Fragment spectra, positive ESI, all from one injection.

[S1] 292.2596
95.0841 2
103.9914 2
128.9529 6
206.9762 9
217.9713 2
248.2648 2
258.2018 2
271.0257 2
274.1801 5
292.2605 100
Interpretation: Ion formula probably C17H35NNaO+. This ion alone may not settle the call. Observed at 27.7 min.

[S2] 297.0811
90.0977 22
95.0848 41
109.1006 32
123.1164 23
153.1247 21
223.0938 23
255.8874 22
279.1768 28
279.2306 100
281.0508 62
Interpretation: Small ions: 95.0848 C7H11+. Observed at 27.7 min.

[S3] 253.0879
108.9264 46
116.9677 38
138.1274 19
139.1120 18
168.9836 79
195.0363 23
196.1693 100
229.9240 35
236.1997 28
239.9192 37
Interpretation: Small ions: 139.1120 C9H15O+. Observed at 27.4 min.

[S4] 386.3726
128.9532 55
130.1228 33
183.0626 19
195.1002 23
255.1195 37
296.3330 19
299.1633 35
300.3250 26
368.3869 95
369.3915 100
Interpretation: Ion formula probably C22H48N3O2+. A better scan would help confirm this. Observed at 28.3 min.

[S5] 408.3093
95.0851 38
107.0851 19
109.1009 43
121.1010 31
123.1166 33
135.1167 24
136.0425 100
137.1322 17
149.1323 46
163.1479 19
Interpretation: Ion formula probably C24H42NO4+. A better scan would help confirm this. (p = 0.76). Observed at 28.0 min.
Peak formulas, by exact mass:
163.1479 C12H19+
149.1323 C11H17+
137.1322 C10H17+
135.1167 C10H15+
123.1166 C9H15+
121.1010 C9H13+
109.1009 C8H13+
107.0851 C8H11+
95.0851 C7H11+

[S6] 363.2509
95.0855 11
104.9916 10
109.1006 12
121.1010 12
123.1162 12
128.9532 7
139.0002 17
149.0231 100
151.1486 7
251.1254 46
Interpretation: The ion is C22H35O4+. A better scan would help confirm this. (p = 0.90). Observed at 28.2 min.
Peak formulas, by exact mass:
151.1486 C11H19+
149.0231 C8H5O3+
123.1162 C9H15+
121.1010 C9H13+
109.1006 C8H13+
95.0855 C7H11+

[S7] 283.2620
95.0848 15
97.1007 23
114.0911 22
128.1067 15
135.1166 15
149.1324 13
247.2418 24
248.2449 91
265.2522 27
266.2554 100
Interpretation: The ion is C18H35O2+. Observed at 28.3 min.

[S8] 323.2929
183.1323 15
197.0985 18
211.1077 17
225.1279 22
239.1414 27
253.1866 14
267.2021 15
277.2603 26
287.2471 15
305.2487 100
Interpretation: Ion formula probably C21H39O2+. A better scan would help confirm this. Much of the strong signal is not assigned to this ion. Observed at 28.6 min.

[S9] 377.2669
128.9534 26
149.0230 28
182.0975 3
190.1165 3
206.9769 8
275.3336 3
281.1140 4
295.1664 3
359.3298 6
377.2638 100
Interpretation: Ion formula probably C23H37O4+. A better scan would help confirm this. Observed at 28.9 min.

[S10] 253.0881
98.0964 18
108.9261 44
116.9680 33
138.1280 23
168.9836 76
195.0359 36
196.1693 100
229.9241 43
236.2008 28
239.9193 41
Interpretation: Unassigned. Observed at 28.4 min.

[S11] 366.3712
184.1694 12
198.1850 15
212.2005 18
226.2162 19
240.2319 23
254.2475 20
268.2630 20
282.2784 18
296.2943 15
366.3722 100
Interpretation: [M+H]+ of C24H47NO; a weak lead is N-pentylnonadec-9-enamide, CCCCCCCCCC=CCCCCCCCC(=O)NCCCCC or something close to it. (p = 0.52). Observed at 28.5 min.
Peak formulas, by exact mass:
366.3722 C24H48NO+ (precursor)
296.2943 C19H38NO+ (loss of C5H10)
282.2784 C18H36NO+ (loss of C6H12)
268.2630 C17H34NO+ (loss of C7H14)
254.2475 C16H32NO+
240.2319 C15H30NO+
226.2162 C14H28NO+
212.2005 C13H26NO+
198.1850 C12H24NO+
184.1694 C11H22NO+

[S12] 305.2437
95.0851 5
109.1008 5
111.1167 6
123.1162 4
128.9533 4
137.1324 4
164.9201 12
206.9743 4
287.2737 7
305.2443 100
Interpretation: Ion formula probably C18H34NaO2+. This ion alone may not settle the call. (p = 0.67). Observed at 28.3 min.
Peak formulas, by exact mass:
305.2443 C18H34NaO2+ (precursor)
137.1324 C10H17+
123.1162 C9H15+
111.1167 C8H15+
109.1008 C8H13+
95.0851 C7H11+

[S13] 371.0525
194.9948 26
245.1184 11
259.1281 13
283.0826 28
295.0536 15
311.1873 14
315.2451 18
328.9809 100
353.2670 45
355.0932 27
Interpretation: Likely metal adduct ion. A better scan would help confirm this. (p = 0.76). Observed at 28.4 min.

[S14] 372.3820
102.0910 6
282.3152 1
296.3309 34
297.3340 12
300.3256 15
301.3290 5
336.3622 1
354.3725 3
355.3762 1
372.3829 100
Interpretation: C23H50NO2+; most likely C23H49NO2 as [M+H]+. No structure assigned. (p = 0.71). Observed at 28.9 min.
Peak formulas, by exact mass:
372.3829 C23H50NO2+ (precursor)
354.3725 C23H48NO+ (loss of H2O)
300.3256 C19H42NO+ (loss of C4H8O)
296.3309 C20H42N+ (loss of C3H8O2)
102.0910 C5H12NO+

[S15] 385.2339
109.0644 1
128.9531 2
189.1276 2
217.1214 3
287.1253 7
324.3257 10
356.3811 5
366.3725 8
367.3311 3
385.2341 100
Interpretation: Ion formula probably C22H34NaO4+. A better scan would help confirm this. Observed at 27.6 min.

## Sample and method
Sample origin: Homo sapiens
MS platform: LTQ Orbitrap Velos
Method: lipidomics, positive mode
Material: Calu-3 2B4 cells
Treatment: MERS-CoV expressing RFP infection
Time: 0 hours
Dataset: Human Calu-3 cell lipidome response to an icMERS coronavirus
